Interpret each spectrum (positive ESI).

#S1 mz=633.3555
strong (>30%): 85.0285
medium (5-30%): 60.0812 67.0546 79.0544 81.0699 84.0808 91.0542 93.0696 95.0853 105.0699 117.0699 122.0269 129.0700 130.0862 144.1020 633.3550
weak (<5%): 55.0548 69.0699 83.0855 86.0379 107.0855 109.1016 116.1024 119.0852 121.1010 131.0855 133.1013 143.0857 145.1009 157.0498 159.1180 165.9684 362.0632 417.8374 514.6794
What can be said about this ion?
Fragments with one fitting formula: 144.1020 C7H14NO2+, 130.0862 C6H12NO2+, 129.0700 C10H9+, 117.0699 C9H9+, 105.0699 C8H9+, 95.0853 C7H11+, 93.0696 C7H9+, 91.0542 C7H7+, 85.0285 C4H5O2+, 84.0808 C5H10N+, 81.0699 C6H9+, 79.0544 C6H7+, 67.0546 C5H7+, 60.0812 C3H10N+. Formula candidates: C34H53N2O7S+ 0.38. RT 5.7 min.

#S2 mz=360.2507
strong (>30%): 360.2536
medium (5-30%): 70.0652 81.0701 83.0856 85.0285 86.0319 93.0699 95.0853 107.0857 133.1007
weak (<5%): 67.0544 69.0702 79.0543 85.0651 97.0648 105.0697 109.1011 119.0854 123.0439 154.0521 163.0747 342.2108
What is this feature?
Best ion formula, uncertain: C22H34NO3+. Estimated probability 0.77. RT 5.7 min.
Peak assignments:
- 360.2536 precursor
- 163.0747 C10H11O2+
- 133.1007 C10H13+
- 123.0439 C7H7O2+
- 119.0854 C9H11+
- 109.1011 C8H13+
- 107.0857 C8H11+
- 105.0697 C8H9+
- 97.0648 C6H9O+
- 95.0853 C7H11+
- 93.0699 C7H9+
- 85.0651 C5H9O+
- 85.0285 C4H5O2+
- 83.0856 C6H11+
- 81.0701 C6H9+
- 79.0543 C6H7+
- 70.0652 C4H8N+
- 69.0702 C5H9+
- 67.0544 C5H7+

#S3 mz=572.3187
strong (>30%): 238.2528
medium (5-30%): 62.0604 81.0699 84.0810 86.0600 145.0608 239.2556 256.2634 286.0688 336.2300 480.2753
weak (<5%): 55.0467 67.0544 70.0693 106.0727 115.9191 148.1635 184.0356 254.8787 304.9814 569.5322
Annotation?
Fragments with one fitting formula: 145.0608 C5H9N2O3+, 86.0600 C4H8NO+, 84.0810 C5H10N+, 81.0699 C6H9+, 62.0604 C2H8NO+. RT 5.7 min.

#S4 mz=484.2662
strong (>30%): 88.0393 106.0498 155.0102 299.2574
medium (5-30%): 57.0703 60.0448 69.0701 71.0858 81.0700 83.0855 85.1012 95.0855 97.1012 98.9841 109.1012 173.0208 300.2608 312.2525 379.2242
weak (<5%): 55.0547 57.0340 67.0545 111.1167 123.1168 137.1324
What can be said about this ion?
A weak lead: LPS 15:0, C21H42NO9P, [M+H]+. Estimated probability 0.60. RT 5.7 min.
Peak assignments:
- 379.2242 C18H36O6P+
- 312.2525 C18H34NO3+
- 299.2574 C18H35O3+
- 173.0208 C3H10O6P+
- 155.0102 C3H8O5P+
- 123.1168 C9H15+
- 111.1167 C8H15+
- 109.1012 C8H13+
- 106.0498 C3H8NO3+
- 98.9841 H4O4P+
- 97.1012 C7H13+
- 95.0855 C7H11+
- 88.0393 C3H6NO2+
- 85.1012 C6H13+
- 83.0855 C6H11+
- 81.0700 C6H9+
- 71.0858 C5H11+
- 69.0701 C5H9+
- 60.0448 C2H6NO+
- 57.0703 C4H9+

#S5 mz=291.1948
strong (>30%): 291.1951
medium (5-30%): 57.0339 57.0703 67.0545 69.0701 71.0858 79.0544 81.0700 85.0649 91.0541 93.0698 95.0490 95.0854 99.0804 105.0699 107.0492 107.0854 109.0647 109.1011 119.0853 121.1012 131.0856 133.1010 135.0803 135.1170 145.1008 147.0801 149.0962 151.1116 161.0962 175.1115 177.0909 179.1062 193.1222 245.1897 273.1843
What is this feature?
A weak lead: FA 18:4;O2, C18H28O4, [M+H-H2O]+. Estimated probability 0.52. RT 5.7 min.
Peak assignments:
- 291.1951 precursor
- 273.1843 C18H25O2+ loss of H2O
- 245.1897 C17H25O+ loss of CH2O2
- 193.1222 C12H17O2+ loss of C6H10O
- 179.1062 C11H15O2+
- 177.0909 C11H13O2+
- 175.1115 C12H15O+
- 161.0962 C11H13O+
- 151.1116 C10H15O+
- 149.0962 C10H13O+
- 147.0801 C10H11O+
- 145.1008 C11H13+
- 135.1170 C10H15+
- 135.0803 C9H11O+
- 133.1010 C10H13+
- 131.0856 C10H11+
- 121.1012 C9H13+
- 119.0853 C9H11+
- 109.1011 C8H13+
- 109.0647 C7H9O+
- 107.0854 C8H11+
- 107.0492 C7H7O+
- 105.0699 C8H9+
- 99.0804 C6H11O+
- 95.0854 C7H11+
- 95.0490 C6H7O+
- 93.0698 C7H9+
- 91.0541 C7H7+
- 85.0649 C5H9O+
- 81.0700 C6H9+
- 79.0544 C6H7+
- 71.0858 C5H11+
- 69.0701 C5H9+
- 67.0545 C5H7+
- 57.0703 C4H9+
- 57.0339 C3H5O+

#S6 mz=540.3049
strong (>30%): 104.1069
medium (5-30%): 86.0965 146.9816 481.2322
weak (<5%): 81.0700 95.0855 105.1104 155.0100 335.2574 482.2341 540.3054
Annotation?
Likely formula C26H48NO7P ([M+Na]+, ion C26H48NNaO7P+). Class: Glycerophospholipids. Estimated probability 0.98. RT 5.7 min.
Peak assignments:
- 540.3054 precursor
- 481.2322 C23H39NaO7P+ loss of C3H9N
- 146.9816 C2H5NaO4P+
- 104.1069 C5H14NO+
- 86.0965 C5H12N+

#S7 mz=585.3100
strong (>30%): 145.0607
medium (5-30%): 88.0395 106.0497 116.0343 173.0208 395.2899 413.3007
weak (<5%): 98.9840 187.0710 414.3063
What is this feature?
Likely formula C25H49N2O11P ([M+H]+, ion C25H50N2O11P+). Class: Carboxylic acids and derivatives. Estimated probability 0.74. RT 5.8 min.
Chance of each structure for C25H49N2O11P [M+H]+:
- CC(C)CCCCCCCCCCCC(O)CC(=O)NCC(=O)NC(COP(=O)(O)OCC(O)CO)C(=O)O (in silico): 0.15
- other: 0.85
Peak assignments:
- 413.3007 C22H41N2O5+
- 395.2899 C22H39N2O4+
- 173.0208 C3H10O6P+
- 145.0607 C5H9N2O3+
- 116.0343 C4H6NO3+
- 106.0497 C3H8NO3+
- 88.0395 C3H6NO2+

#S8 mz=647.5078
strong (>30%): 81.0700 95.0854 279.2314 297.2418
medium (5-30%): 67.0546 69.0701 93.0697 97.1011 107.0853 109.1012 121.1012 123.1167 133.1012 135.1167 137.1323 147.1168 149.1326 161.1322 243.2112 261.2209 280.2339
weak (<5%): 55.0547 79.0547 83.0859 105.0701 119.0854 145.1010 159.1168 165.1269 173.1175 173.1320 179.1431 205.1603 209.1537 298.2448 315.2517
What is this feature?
Formula candidates: C36H71O9+ 0.86. Top candidate: [M+H]+ of C36H70O9. Assuming C36H71O9+: main product ions: 297.2418 C18H33O3+, 279.2314 C18H31O2+, 261.2209 C18H29O+, 243.2112 C18H27+, 161.1322 C12H17+, 149.1326 C11H17+, 147.1168 C11H15+, 137.1323 C10H17+, 135.1167 C10H15+, 133.1012 C10H13+, 123.1167 C9H15+, 121.1012 C9H13+, 109.1012 C8H13+, 107.0853 C8H11+, 97.1011 C7H13+, 95.0854 C7H11+, 93.0697 C7H9+, 81.0700 C6H9+, 69.0701 C5H9+, 67.0546 C5H7+. RT 5.8 min.

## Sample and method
Sample origin: Homo sapiens
Instrument: Q Exactive
Preparation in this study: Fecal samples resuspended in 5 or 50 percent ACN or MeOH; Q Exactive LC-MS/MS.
Material: feces
Extract: 50% acetonitrile
Title: Fecal characterization test dataset
MassIVE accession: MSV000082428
